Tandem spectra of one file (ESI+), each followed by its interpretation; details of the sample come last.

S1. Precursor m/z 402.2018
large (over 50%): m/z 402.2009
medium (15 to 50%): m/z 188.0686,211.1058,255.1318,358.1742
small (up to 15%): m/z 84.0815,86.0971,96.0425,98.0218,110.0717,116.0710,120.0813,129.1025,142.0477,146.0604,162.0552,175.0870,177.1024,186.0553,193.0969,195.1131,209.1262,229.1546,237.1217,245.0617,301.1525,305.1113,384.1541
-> [M+Na]+ of C19H29N3O5; a weak lead is Ile-Thr-Phe, CCC(C)C(N)C(=O)NC(C(=O)NC(Cc1ccccc1)C(=O)O)C(C)O or something close to it. Class: Polypeptides. It comes off at 235 s.
Peak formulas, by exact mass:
  84.0815 C5H10N+
  86.0971 C5H12N+
  96.0425 C3H7NNaO+
  98.0218 C2H5NNaO2+
  110.0717 C5H8N3+
  116.0710 C5H10NO2+
  120.0813 C8H10N+
  129.1025 C6H13N2O+
  142.0477 C4H9NNaO3+
  146.0604 C9H8NO+
  162.0552 C9H8NO2+
  175.0870 C10H11N2O+
  177.1024 C10H13N2O+
  186.0553 C11H8NO2+
  188.0686 C9H11NNaO2+
  193.0969 C10H13N2O2+
  195.1131 C10H15N2O2+
  209.1262 C9H18N2NaO2+
  211.1058 C8H16N2NaO3+
  229.1546 C11H21N2O3+
  237.1217 C10H18N2NaO3+
  255.1318 C10H20N2NaO4+
  301.1525 C15H22N2NaO3+
  305.1113 C13H18N2NaO5+ (loss of C6H11N)
  358.1742 C17H25N3NaO4+ (loss of C2H4O)
  402.2009 C19H29N3NaO5+ precursor

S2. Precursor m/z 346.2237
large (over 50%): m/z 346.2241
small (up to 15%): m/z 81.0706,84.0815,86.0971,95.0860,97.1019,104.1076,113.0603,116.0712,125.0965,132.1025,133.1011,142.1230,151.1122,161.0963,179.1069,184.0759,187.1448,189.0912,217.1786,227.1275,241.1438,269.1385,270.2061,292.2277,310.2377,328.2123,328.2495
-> Ion formula probably C17H32NO6+. This scan alone may not settle the call. It comes off at 235 s.
Peak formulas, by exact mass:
  81.0706 C6H9+
  84.0815 C5H10N+
  86.0971 C5H12N+
  95.0860 C7H11+
  97.1019 C7H13+
  104.1076 C5H14NO+
  113.0603 C6H9O2+
  116.0712 C5H10NO2+
  125.0965 C8H13O+
  132.1025 C6H14NO2+
  133.1011 C10H13+
  142.1230 C8H16NO+
  151.1122 C10H15O+
  161.0963 C11H13O+
  179.1069 C11H15O2+
  184.0759 C12H10NO+
  189.0912 C12H13O2+
  227.1275 C12H19O4+
  241.1438 C13H21O4+
  269.1385 C14H21O5+ (loss of C3H11NO)
  270.2061 C15H28NO3+ (loss of C2H4O3)
  328.2123 C17H30NO5+ (loss of H2O)
  346.2241 C17H32NO6+ precursor

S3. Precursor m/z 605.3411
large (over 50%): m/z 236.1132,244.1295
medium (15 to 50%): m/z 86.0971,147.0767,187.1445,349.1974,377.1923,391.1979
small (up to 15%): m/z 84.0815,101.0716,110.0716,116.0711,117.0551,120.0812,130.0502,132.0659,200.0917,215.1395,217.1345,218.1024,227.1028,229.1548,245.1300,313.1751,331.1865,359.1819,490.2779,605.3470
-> C27H49N4O11+; most likely C27H48N4O11 as [M+H]+. No structure assigned. This scan alone may not settle the call. It comes off at 235 s.
Peak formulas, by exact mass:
  86.0971 C5H12N+
  101.0716 C4H9N2O+
  116.0711 C5H10NO2+
  120.0812 C8H10N+
  130.0502 C5H8NO3+
  132.0659 C5H10NO3+
  147.0767 C5H11N2O3+
  187.1445 C9H19N2O2+
  215.1395 C10H19N2O3+
  218.1024 C9H16NO5+
  227.1028 C10H15N2O4+
  229.1548 C11H21N2O3+
  236.1132 C9H18NO6+
  244.1295 C10H18N3O4+
  331.1865 C15H27N2O6+
  349.1974 C15H29N2O7+
  377.1923 C16H29N2O8+
  391.1979 C18H31O9+
  490.2779 C22H40N3O9+
  605.3470 C27H49N4O11+ precursor

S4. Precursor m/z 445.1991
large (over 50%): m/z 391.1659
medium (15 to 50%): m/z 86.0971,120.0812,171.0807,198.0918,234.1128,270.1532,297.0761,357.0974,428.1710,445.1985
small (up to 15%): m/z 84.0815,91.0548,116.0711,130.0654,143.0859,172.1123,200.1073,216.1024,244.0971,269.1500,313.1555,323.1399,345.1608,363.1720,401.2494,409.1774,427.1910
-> Ion formula probably C23H29N2O7+. It comes off at 235 s.
Peak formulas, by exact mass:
  84.0815 C5H10N+
  86.0971 C5H12N+
  91.0548 C7H7+
  116.0711 C5H10NO2+
  120.0812 C8H10N+
  130.0654 C9H8N+
  143.0859 C11H11+
  171.0807 C12H11O+
  172.1123 C12H14N+
  198.0918 C13H12NO+
  200.1073 C13H14NO+
  216.1024 C13H14NO2+
  234.1128 C13H16NO3+
  244.0971 C14H14NO3+
  269.1500 C13H21N2O4+
  297.0761 C17H13O5+
  313.1555 C18H21N2O3+
  323.1399 C19H19N2O3+
  345.1608 C22H21N2O2+
  357.0974 C19H17O7+ (loss of C4H12N2)
  363.1720 C22H23N2O3+ (loss of CH6O4)
  391.1659 C23H23N2O4+ (loss of 3 H2O)
  409.1774 C23H25N2O5+ (loss of 2 H2O)
  428.1710 C23H26NO7+ (loss of NH3)
  445.1985 C23H29N2O7+ precursor

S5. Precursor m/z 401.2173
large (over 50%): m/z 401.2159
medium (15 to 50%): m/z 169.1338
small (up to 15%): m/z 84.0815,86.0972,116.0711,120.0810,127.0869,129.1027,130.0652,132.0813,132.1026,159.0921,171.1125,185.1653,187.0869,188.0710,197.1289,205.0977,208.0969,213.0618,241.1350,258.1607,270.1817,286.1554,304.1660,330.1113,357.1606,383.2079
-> Low-mass fragments fit 159.0921 C10H11N2+, 132.0813 C9H10N+, 130.0652 C9H8N+, 120.0810 C8H10N+, 116.0711 C5H10NO2+, 86.0972 C5H12N+, 84.0815 C5H10N+. Possible markers: 159.0921 (tryptophan immonium), 86.0972 (leucine or isoleucine immonium), 84.0815 (lysine or pipecolate immonium). Candidate ion formulas, none certain: C21H29N4O4+ (97% of fragment height). It comes off at 238 s.

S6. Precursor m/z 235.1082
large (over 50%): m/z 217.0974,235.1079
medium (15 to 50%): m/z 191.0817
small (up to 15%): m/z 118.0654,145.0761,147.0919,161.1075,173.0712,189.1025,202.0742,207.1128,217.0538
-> [M+H]+ of C12H14N2O3; best candidate, uncertain: 4-(2-hydroxyethyl)-6,7-dimethyl-1H-quinoxaline-2,3-dione, Cc1cc2[nH]c(=O)c(=O)n(CCO)c2cc1C. It comes off at 240 s.
Structure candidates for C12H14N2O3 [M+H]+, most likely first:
  56% 4-(2-hydroxyethyl)-6,7-dimethyl-1H-quinoxaline-2,3-dione, Cc1cc2[nH]c(=O)c(=O)n(CCO)c2cc1C
  44% other
Peak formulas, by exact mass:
  147.0919 C9H11N2+ (loss of C3H4O3)
  161.1075 C10H13N2+ (loss of C2H2O3)
  173.0712 C10H9N2O+ (loss of C2H6O2)
  189.1025 C11H13N2O+ (loss of CH2O2)
  191.0817 C10H11N2O2+ (loss of C2H4O)
  217.0974 C12H13N2O2+ (loss of H2O)
  235.1079 C12H15N2O3+ precursor

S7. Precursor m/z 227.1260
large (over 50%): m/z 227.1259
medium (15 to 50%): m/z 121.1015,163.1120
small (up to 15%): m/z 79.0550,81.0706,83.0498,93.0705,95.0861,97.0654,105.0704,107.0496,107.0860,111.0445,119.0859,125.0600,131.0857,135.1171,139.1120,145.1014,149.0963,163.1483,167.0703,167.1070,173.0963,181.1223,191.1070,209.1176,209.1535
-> No annotation. It comes off at 240 s.

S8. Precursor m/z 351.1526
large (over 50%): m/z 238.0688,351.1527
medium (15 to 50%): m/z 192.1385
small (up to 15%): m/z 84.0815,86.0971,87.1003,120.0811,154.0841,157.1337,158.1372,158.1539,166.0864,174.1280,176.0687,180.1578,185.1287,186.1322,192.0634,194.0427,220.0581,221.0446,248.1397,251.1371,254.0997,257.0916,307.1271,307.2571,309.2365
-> C15H24N2NaO6+; most likely C15H24N2O6 as [M+Na]+. No structure assigned. It comes off at 241 s.
Peak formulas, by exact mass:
  86.0971 C5H12N+
  120.0811 C8H10N+
  157.1337 C8H17N2O+
  174.1280 C12H16N+
  192.1385 C12H18NO+
  194.0427 C7H9NNaO4+
  238.0688 C9H13NNaO5+
  351.1527 C15H24N2NaO6+ precursor

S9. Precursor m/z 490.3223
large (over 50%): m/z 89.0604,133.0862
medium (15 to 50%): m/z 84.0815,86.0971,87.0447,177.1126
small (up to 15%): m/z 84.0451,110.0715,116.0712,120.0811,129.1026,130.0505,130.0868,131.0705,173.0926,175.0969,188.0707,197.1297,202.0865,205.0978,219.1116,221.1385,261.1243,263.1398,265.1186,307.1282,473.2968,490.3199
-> Composition C21H48NO11+; not identified further. Class: Organooxygen compounds. This scan alone may not settle the call. It comes off at 242 s.
Peak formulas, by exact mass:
  87.0447 C4H7O2+
  89.0604 C4H9O2+
  131.0705 C6H11O3+
  133.0862 C6H13O3+
  175.0969 C8H15O4+
  177.1126 C8H17O4+
  473.2968 C21H45O11+ (loss of NH3)
  490.3199 C21H48NO11+ precursor

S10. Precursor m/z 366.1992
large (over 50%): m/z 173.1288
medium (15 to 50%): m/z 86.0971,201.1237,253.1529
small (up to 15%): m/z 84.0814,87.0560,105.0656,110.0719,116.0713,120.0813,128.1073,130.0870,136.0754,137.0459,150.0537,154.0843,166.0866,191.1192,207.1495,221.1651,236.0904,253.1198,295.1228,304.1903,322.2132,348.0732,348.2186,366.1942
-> Low-mass fragments fit 120.0813 C8H10N+, 87.0560 C3H7N2O+, 86.0971 C5H12N+. Possible markers: 86.0971 (leucine or isoleucine immonium). It comes off at 242 s.

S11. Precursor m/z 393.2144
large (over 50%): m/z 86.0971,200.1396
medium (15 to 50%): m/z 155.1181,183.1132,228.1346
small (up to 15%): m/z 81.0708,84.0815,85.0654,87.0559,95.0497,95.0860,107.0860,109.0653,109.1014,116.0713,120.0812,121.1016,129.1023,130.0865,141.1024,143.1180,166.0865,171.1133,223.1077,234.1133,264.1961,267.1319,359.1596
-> [M+H]+ of C19H28N4O5; a weak lead is Asn-Ile-Phe, CCC(C)C(NC(=O)C(N)CC(N)=O)C(=O)NC(Cc1ccccc1)C(=O)O or something close to it. Class: Polypeptides. It comes off at 242 s.
Structure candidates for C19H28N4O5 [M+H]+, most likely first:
  9% Asn-Ile-Phe, CCC(C)C(NC(=O)C(N)CC(N)=O)C(=O)NC(Cc1ccccc1)C(=O)O
  8% Asn-Leu-Phe, CC(C)CC(NC(=O)C(N)CC(N)=O)C(=O)NC(Cc1ccccc1)C(=O)O
  83% other
Peak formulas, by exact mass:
  84.0815 C5H10N+
  86.0971 C5H12N+
  95.0497 C6H7O+
  109.0653 C7H9O+
  116.0713 C5H10NO2+
  120.0812 C8H10N+
  141.1024 C7H13N2O+
  143.1180 C7H15N2O+
  155.1181 C8H15N2O+
  166.0865 C9H12NO2+
  183.1132 C9H15N2O2+
  200.1396 C9H18N3O2+
  228.1346 C10H18N3O3+
  264.1961 C16H26NO2+

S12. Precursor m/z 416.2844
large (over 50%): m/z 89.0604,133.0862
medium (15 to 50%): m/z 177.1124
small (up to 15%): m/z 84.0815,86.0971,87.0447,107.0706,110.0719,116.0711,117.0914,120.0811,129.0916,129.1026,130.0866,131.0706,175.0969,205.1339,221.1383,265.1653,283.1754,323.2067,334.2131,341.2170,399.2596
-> C18H42NO9+; most likely C18H38O9 as [M+NH4]+. No structure assigned. Class: Organooxygen compounds. It comes off at 243 s.
Structure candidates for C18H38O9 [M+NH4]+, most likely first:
  23% 3,6,9,12,15,18,21,24-octaoxahexacosan-1-ol, CCOCCOCCOCCOCCOCCOCCOCCOCCO
  77% other
Peak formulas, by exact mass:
  87.0447 C4H7O2+
  89.0604 C4H9O2+
  131.0706 C6H11O3+
  133.0862 C6H13O3+
  177.1124 C8H17O4+
  283.1754 C12H27O7+
  399.2596 C18H39O9+ (loss of NH3)

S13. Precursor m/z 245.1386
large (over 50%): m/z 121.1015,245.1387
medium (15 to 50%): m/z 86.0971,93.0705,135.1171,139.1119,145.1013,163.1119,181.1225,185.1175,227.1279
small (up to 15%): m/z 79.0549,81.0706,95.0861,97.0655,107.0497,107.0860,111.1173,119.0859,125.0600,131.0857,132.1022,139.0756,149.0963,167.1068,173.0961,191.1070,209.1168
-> Precursor loses H2O to 227.1279, 3 H2O to 191.1070, C2H4O2 to 185.1175, CH2O2 + H2O to 181.1225. Low-mass fragments fit 135.1171 C10H15+, 121.1015 C9H13+, 111.1173 C8H15+, 107.0860 C8H11+, 97.0655 C6H9O+, 95.0861 C7H11+, 93.0705 C7H9+, 86.0971 C5H12N+, 81.0706 C6H9+, 79.0549 C6H7+. Possible markers: 86.0971 (leucine or isoleucine immonium). Candidate ion formulas, none certain: C13H17N4O+ (88% of fragment height). It comes off at 243 s.

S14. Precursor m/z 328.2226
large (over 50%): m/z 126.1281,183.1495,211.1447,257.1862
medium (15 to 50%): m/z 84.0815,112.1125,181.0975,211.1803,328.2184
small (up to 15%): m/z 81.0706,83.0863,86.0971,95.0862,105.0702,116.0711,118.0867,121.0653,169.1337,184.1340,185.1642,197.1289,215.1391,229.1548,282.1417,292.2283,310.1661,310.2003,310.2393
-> Low-mass fragments fit 126.1281 C8H16N+, 116.0711 C5H10NO2+, 112.1125 C7H14N+, 86.0971 C5H12N+, 84.0815 C5H10N+. Possible markers: 84.0815 (lysine or pipecolate immonium). Candidate ion formulas, none certain: C16H30N3O4+ (92% of fragment height). It comes off at 243 s.

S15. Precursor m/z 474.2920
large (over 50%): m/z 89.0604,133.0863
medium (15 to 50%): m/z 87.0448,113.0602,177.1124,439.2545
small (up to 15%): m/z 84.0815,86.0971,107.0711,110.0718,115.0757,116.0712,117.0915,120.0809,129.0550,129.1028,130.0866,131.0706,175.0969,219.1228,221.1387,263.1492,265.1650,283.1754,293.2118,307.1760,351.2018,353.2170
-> C20H44NO11+; most likely C20H40O11 as [M+NH4]+. No structure assigned. It comes off at 244 s.
Structure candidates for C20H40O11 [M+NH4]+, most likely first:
  7% O=C(O)CCCOCCOCCOCCOCCOCCOCCOCCOCCO (in silico)
  6% COC(=O)CCOCCOCCOCCOCCOCCOCCOCCOCCO
  87% other
Peak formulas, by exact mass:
  87.0448 C4H7O2+
  89.0604 C4H9O2+
  113.0602 C6H9O2+
  131.0706 C6H11O3+
  133.0863 C6H13O3+
  175.0969 C8H15O4+
  177.1124 C8H17O4+
  439.2545 C20H39O10+ (loss of H2O + NH3)

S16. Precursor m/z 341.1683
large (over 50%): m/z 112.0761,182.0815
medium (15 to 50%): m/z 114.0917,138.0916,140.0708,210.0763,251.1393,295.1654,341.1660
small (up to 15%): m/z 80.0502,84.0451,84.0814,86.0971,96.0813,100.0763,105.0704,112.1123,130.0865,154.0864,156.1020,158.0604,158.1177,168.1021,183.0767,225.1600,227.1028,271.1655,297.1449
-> Ion formula probably C16H25N2O6+. It comes off at 244 s.
Peak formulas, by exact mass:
  86.0971 C5H12N+
  100.0763 C5H10NO+
  112.0761 C6H10NO+
  112.1123 C7H14N+
  114.0917 C6H12NO+
  130.0865 C6H12NO2+
  138.0916 C8H12NO+
  140.0708 C7H10NO2+
  154.0864 C8H12NO2+
  158.1177 C8H16NO2+
  182.0815 C9H12NO3+
  183.0767 C8H11N2O3+
  210.0763 C10H12NO4+
  225.1600 C12H21N2O2+
  227.1028 C10H15N2O4+
  251.1393 C13H19N2O3+ (loss of C3H6O3)
  271.1655 C13H23N2O4+ (loss of C3H2O2)
  295.1654 C15H23N2O4+ (loss of CH2O2)

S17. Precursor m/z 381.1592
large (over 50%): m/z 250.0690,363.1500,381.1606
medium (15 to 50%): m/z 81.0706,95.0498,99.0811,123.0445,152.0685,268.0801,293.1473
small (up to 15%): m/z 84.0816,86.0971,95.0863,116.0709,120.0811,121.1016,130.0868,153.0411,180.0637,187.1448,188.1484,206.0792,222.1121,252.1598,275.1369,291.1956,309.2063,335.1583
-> Precursor loses H2O to 363.1500. Low-mass fragments fit 130.0868 C6H12NO2+, 121.1016 C9H13+, 120.0811 C8H10N+, 116.0709 C5H10NO2+, 99.0811 C6H11O+, 95.0863 C7H11+, 95.0498 C6H7O+, 86.0971 C5H12N+, 84.0816 C5H10N+, 81.0706 C6H9+. Candidate ion formulas, none certain: C17H25N4O4S+ (86% of fragment height). It comes off at 247 s.

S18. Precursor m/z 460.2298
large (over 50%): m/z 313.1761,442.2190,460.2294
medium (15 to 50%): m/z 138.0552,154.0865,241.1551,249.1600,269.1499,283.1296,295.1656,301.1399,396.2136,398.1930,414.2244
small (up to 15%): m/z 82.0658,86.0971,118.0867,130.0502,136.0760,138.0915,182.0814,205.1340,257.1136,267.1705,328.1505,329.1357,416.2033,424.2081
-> Precursor loses H2O to 442.2190, 2 H2O to 424.2081, CH2O2 to 414.2244, CH2O2 + H2O to 396.2136. Candidate ion formulas, none certain: C20H34N3O9+ (100% of fragment height). Top candidate: [M+H]+ of C20H33N3O9. Assuming C20H34N3O9+: assigned ions: 442.2190 C20H32N3O8+, 424.2081 C20H30N3O7+, 416.2033 C18H30N3O8+, 414.2244 C19H32N3O7+, 398.1930 C18H28N3O7+, 396.2136 C19H30N3O6+, 329.1357 C14H21N2O7+, 328.1505 C14H22N3O6+, 313.1761 C15H25N2O5+, 301.1399 C13H21N2O6+, 295.1656 C15H23N2O4+, 283.1296 C13H19N2O5+, 269.1499 C13H21N2O4+, 267.1705 C14H23N2O3+, 257.1136 C11H17N2O5+, 249.1600 C14H21N2O2+, 241.1551 C12H21N2O3+, 205.1340 C12H17N2O+, 182.0814 C9H12NO3+, 154.0865 C8H12NO2+, 138.0915 C8H12NO+, 138.0552 C7H8NO2+, 136.0760 C8H10NO+, 130.0502 C5H8NO3+, 118.0867 C5H12NO2+, 86.0971 C5H12N+, 82.0658 C5H8N+. It comes off at 248 s.

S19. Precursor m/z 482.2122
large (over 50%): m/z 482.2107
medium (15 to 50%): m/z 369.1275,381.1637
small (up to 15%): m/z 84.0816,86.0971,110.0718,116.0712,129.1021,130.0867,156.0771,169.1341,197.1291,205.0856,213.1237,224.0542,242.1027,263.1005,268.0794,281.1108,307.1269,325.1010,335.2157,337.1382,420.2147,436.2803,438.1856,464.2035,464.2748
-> Ion formula probably C20H33N3NaO9+. It comes off at 248 s.
Peak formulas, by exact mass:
  84.0816 C5H10N+
  86.0971 C5H12N+
  110.0718 C5H8N3+
  116.0712 C5H10NO2+
  129.1021 C6H13N2O+
  130.0867 C6H12NO2+
  156.0771 C6H10N3O2+
  169.1341 C9H17N2O+
  197.1291 C10H17N2O2+
  205.0856 C12H13O3+
  213.1237 C10H17N2O3+
  224.0542 C8H11NNaO5+
  242.1027 C11H16NO5+
  263.1005 C11H16N2NaO4+
  281.1108 C11H18N2NaO5+
  307.1269 C13H20N2NaO5+
  325.1010 C12H18N2NaO7+
  337.1382 C14H22N2NaO6+
  369.1275 C14H22N2NaO8+
  381.1637 C16H26N2NaO7+
  438.1856 C18H29N3NaO8+ (loss of C2H4O)
  464.2035 C20H31N3NaO8+ (loss of H2O)
  482.2107 C20H33N3NaO9+ precursor

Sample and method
Source: Mus musculus
Mass spectrometer: Q Exactive
Preparation in this study: Extraction with Phree phospholipid removal kit; LC-MS/MS on Q Exactive.
Study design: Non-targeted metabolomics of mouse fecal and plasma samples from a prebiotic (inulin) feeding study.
Material: feces
Treatment: inulin prebiotic
Extract: Phree phospholipid removal kit
Study: Plasma and Fecal Samples
Repository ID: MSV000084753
